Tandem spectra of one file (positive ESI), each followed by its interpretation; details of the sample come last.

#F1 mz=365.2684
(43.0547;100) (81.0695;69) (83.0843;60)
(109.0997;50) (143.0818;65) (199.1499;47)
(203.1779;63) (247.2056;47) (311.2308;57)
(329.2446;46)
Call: Likely formula C22H36O4 ([M+H]+, ion C22H37O4+).

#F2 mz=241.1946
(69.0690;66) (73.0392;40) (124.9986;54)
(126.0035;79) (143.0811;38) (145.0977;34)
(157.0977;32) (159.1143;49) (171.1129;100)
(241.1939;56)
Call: Low-mass fragments fit 69.0690 C5H9+. Formula: undetermined. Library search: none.

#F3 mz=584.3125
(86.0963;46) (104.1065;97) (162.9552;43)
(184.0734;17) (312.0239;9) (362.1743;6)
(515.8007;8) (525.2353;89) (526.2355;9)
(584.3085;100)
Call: Mass differences fit C3H9N to 525.2353. Low-mass fragments fit 104.1065 C5H14NO+, 86.0963 C5H12N+. Often a marker: 104.1065 (choline); isomers are possible. Formula: undetermined. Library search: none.

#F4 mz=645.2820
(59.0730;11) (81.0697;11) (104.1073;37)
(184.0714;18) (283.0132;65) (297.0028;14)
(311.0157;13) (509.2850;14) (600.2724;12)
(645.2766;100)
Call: Low-mass fragments fit 104.1073 C5H14NO+, 81.0697 C6H9+. Often a marker: 104.1073 (choline); isomers are possible. Formula: undetermined. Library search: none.

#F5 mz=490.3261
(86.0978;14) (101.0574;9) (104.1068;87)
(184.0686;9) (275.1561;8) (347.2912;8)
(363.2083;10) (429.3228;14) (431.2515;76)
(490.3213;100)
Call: Mass differences fit C3H9N to 431.2515. Low-mass fragments fit 104.1068 C5H14NO+. Often a marker: 104.1068 (choline); isomers are possible. Formula: undetermined. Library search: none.

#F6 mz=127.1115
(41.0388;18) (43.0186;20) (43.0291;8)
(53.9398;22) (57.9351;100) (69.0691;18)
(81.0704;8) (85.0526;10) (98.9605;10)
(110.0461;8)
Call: Tentative composition C8H15O+. This spectrum alone may not be enough to confirm it. Much of the strong signal is not assigned to this ion.

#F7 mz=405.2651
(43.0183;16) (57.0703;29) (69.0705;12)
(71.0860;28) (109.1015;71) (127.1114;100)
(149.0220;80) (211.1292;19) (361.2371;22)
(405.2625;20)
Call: Tentative composition C24H37O5+. Confidence 0.81.
Assigned peaks: 43.0183 = C2H3O+; 57.0703 = C4H9+; 69.0705 = C5H9+; 71.0860 = C5H11+; 109.1015 = C8H13+; 127.1114 = C8H15O+; 149.0220 = C8H5O3+; 361.2371 = C22H33O4+ (loss of C2H4O); 405.2625 = precursor

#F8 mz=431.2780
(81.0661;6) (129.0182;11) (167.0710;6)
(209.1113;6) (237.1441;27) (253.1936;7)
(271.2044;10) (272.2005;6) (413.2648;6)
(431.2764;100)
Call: Mass differences fit H2O to 413.2648. Formula: undetermined. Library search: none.

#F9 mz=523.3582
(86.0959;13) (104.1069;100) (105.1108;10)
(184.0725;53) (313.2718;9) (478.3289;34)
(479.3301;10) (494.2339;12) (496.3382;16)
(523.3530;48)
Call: Low-mass fragments fit 104.1069 C5H14NO+, 86.0959 C5H12N+. Often a marker: 104.1069 (choline); isomers are possible. Formula: undetermined. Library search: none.

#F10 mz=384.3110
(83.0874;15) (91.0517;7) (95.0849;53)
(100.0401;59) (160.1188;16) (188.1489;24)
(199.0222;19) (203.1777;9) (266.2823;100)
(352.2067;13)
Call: Tentative composition C22H42NO4+. Confidence 0.78.
Assigned peaks: 95.0849 = C7H11+; 100.0401 = C4H6NO2+; 203.1777 = C15H23+ (loss of C7H19NO4); 266.2823 = C18H36N+ (loss of C4H6O4)
Chance of each structure for C22H38O4 [M+NH4]+: 4-[(Z)-octadec-9-enoxy]-4-oxobut-2-enoic acid, CCCCCCCCC=CCCCCCCCCOC(=O)C=CC(=O)O 11%; something else 89%

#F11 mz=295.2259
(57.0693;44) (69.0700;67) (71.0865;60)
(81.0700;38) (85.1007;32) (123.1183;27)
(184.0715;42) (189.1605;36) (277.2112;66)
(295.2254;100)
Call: Low-mass fragments fit 85.1007 C6H13+, 81.0700 C6H9+, 71.0865 C5H11+, 69.0700 C5H9+, 57.0693 C4H9+. Formula: undetermined. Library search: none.

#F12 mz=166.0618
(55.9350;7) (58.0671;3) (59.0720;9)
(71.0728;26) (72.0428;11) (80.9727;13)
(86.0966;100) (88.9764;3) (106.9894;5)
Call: Low-mass fragments fit 86.0966 C5H12N+. Often a marker: 86.0966 (leucine or isoleucine immonium); isomers are possible. Tentative formulas, best first: C5H13NO3P+ (score 0.21, explains 72%). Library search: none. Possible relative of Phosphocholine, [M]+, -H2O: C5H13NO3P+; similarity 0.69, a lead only.

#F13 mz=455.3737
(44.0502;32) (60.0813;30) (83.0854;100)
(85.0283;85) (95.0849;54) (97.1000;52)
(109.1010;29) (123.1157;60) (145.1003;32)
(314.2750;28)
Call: Low-mass fragments fit 109.1010 C8H13+, 97.1000 C7H13+, 95.0849 C7H11+, 85.0283 C4H5O2+, 83.0854 C6H11+, 60.0813 C3H10N+, 44.0502 C2H6N+. Often a marker: 85.0283 (the acylcarnitine marker); isomers are possible. Formula: undetermined. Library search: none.

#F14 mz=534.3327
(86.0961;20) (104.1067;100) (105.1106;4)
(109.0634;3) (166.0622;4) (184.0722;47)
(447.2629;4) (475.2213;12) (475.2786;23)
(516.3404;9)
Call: Low-mass fragments fit 104.1067 C5H14NO+, 86.0961 C5H12N+. Often a marker: 104.1067 (choline); isomers are possible. Formula: undetermined. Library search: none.

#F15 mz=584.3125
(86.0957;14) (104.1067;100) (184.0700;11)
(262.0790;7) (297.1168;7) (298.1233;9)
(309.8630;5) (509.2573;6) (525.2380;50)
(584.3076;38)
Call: Mass differences fit C3H9N to 525.2380. Low-mass fragments fit 104.1067 C5H14NO+, 86.0957 C5H12N+. Often a marker: 104.1067 (choline); isomers are possible. Formula: undetermined. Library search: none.

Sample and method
Organism: Homo sapiens
Acquired on: 6545 Q-TOF LC/MS
Dataset: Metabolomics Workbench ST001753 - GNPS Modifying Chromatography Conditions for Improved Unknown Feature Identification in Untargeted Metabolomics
